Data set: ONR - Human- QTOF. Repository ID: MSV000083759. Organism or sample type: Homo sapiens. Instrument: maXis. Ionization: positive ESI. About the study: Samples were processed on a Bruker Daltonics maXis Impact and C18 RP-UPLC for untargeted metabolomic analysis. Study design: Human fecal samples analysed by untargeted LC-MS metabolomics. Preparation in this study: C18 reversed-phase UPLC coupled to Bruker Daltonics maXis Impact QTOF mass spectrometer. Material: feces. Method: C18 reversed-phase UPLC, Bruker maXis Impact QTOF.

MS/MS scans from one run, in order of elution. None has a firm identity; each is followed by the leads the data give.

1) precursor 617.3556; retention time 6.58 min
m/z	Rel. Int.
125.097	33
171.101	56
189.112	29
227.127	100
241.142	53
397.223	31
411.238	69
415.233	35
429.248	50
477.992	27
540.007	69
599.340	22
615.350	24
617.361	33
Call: Best ion formula, uncertain: C31H53O12+.
Peaks:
617.361 precursor
599.340 C31H51O11+ loss of H2O
429.248 C22H37O8+
415.233 C21H35O8+
411.238 C22H35O7+
397.223 C21H33O7+
241.142 C13H21O4+
227.127 C12H19O4+
189.112 C9H17O4+
171.101 C9H15O3+
125.097 C8H13O+

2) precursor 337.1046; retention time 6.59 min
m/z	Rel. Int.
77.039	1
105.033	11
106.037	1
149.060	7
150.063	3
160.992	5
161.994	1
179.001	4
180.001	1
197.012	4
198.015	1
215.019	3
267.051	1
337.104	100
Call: [M+Na]+ of C18H18O5, probably Diethylene glycol dibenzoate, O=C(OCCOCCOC(=O)c1ccccc1)c1ccccc1.

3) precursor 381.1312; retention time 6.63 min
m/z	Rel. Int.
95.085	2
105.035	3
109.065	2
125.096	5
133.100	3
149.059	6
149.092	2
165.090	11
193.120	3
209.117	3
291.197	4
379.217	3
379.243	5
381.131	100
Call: Best ion formula, uncertain: C20H22NaO6+. Estimated probability 0.74.
Peaks:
381.131 precursor
209.117 C12H17O3+
165.090 C10H13O2+
125.096 C8H13O+
109.065 C7H9O+
105.035 C7H5O+
95.085 C7H11+
Candidates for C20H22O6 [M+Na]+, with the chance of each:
Triethylene glycol dibenzoate, O=C(OCCOCCOCCOC(=O)c1ccccc1)c1ccccc1, p=9%
COc1cc(C=CC(=O)OCCc2ccc(OC)c(OC)c2)ccc1O, p=7%
none of these, p=84%

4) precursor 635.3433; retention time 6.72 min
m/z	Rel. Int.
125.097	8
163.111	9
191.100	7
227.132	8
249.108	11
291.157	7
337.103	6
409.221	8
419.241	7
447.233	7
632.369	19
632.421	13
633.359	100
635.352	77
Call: Fragments with one fitting formula: 125.097 C8H13O+. Formula: undetermined. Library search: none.

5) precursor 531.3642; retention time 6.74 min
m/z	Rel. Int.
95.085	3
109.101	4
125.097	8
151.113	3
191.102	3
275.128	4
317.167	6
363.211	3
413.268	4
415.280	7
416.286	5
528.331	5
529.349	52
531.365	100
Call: Fragments with one fitting formula: 151.113 C10H15O+, 95.085 C7H11+. Candidate ion formulas, none certain: C27H51N2O8+, score 0.17. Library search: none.

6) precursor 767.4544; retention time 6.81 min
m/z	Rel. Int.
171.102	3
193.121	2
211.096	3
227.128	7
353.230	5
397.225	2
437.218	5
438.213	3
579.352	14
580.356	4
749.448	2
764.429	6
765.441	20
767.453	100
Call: Formula: undetermined. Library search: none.

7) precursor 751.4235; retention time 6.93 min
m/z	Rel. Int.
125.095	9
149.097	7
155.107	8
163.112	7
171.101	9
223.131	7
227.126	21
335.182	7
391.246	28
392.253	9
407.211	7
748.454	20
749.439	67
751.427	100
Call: Fragments with one fitting formula: 149.097 C10H13O+. Formula: undetermined. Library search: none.

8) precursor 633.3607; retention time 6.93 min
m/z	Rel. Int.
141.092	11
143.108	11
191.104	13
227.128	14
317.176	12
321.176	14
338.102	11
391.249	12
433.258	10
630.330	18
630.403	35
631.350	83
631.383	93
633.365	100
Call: Fragments with one fitting formula: 141.092 C8H13O2+. Formula: undetermined. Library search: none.

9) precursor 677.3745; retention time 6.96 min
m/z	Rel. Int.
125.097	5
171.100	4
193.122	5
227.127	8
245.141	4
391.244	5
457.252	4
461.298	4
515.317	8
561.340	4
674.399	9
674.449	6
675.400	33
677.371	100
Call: Formula: undetermined. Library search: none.

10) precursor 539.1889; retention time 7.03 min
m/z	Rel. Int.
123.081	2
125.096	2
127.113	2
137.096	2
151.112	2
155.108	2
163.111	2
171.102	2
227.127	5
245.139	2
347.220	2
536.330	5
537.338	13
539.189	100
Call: Fragments with one fitting formula: 155.108 C9H15O2+, 127.113 C8H15O+, 123.081 C8H11O+. Formula: undetermined. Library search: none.

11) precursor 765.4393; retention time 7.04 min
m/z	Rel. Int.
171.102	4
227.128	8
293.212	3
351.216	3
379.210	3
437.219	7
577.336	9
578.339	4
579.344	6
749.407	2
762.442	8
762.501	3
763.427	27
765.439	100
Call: Formula: undetermined. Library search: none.

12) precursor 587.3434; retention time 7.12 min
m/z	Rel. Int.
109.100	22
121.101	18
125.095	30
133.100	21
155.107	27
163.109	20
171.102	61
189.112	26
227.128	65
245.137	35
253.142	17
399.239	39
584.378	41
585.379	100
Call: Fragments with one fitting formula: 121.101 C9H13+. Formula: undetermined. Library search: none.

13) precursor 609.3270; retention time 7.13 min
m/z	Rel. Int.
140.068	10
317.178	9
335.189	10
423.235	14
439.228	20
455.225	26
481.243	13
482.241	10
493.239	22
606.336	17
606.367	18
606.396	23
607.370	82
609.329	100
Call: Formula: undetermined. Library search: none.

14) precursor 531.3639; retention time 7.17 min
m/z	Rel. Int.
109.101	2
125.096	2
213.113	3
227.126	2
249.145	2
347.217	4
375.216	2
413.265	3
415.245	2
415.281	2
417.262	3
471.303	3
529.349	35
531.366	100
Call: Best ion formula, uncertain: C30H52NaO6+. This scan alone may not settle the call.

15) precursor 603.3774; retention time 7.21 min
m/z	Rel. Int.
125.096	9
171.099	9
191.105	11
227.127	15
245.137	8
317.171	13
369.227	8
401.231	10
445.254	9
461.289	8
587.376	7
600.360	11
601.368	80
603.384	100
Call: Formula: undetermined. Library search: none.

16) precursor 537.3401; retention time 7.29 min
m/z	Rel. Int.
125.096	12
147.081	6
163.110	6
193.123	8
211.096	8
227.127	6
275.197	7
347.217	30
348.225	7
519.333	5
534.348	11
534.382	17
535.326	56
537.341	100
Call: Candidate ion formulas, none certain: C28H50NaO8+, score 0.43. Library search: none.

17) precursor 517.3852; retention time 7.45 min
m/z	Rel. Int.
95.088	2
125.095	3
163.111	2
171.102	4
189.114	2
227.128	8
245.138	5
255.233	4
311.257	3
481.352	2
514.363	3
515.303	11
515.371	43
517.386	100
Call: Candidate ion formulas, none certain: C27H53N2O7+, score 0.12; C32H53O5+, score 0.10. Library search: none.

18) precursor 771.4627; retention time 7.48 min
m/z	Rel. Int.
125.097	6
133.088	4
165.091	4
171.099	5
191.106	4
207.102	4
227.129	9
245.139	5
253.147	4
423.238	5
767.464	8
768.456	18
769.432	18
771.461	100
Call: Fragments with one fitting formula: 125.097 C8H13O+. Formula: undetermined. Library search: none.

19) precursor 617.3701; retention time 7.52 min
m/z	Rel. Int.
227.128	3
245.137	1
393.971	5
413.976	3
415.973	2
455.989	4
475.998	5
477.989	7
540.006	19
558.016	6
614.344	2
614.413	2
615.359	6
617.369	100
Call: Formula: undetermined. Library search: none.

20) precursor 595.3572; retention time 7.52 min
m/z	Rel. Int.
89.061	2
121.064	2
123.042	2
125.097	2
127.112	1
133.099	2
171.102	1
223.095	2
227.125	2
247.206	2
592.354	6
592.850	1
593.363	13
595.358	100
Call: Fragments with one fitting formula: 89.061 C4H9O2+. Formula: undetermined. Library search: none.

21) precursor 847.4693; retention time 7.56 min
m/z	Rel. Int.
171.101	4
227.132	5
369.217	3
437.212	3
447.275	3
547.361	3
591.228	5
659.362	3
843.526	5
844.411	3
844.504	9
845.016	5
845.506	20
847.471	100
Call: Formula: undetermined. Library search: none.

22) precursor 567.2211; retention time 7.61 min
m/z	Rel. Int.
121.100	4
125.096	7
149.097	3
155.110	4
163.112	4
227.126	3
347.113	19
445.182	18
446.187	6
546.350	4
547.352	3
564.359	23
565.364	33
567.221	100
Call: Best ion formula, uncertain: C29H36NaO10+.

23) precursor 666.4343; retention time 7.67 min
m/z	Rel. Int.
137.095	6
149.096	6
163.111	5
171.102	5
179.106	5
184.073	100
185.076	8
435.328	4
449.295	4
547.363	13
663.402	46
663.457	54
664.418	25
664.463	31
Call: Tentatively the lipid PC 25:1;O2 (C33H64NO10P, [M+H]+).

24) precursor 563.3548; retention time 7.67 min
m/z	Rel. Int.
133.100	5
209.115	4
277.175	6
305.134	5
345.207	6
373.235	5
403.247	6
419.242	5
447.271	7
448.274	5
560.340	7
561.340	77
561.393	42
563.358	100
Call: Best ion formula, uncertain: C30H52NaO8+.

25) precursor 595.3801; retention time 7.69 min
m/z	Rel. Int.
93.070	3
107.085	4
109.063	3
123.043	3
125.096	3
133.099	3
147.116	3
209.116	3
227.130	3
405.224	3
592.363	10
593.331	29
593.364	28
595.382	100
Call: Fragments with one fitting formula: 93.070 C7H9+. Formula: undetermined. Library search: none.

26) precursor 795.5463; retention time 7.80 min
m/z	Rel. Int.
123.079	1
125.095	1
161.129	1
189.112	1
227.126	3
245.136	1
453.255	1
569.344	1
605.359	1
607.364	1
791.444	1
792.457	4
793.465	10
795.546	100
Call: Formula: undetermined. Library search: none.

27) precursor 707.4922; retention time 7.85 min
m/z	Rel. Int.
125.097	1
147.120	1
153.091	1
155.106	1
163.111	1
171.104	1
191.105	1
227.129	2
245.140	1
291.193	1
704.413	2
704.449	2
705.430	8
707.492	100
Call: Fragments with one fitting formula: 125.097 C8H13O+. Formula: undetermined. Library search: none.

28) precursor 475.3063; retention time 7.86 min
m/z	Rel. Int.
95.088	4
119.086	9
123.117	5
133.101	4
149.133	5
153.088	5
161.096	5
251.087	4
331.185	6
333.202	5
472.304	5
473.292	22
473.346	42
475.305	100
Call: Fragments with one fitting formula: 149.133 C11H17+, 133.101 C10H13+, 123.117 C9H15+, 119.086 C9H11+. Formula: undetermined. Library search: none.

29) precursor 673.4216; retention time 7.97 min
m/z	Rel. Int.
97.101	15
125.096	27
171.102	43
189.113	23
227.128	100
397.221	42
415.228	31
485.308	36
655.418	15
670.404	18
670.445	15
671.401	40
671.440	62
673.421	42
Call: Fragments with one fitting formula: 97.101 C7H13+. Formula: undetermined. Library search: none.
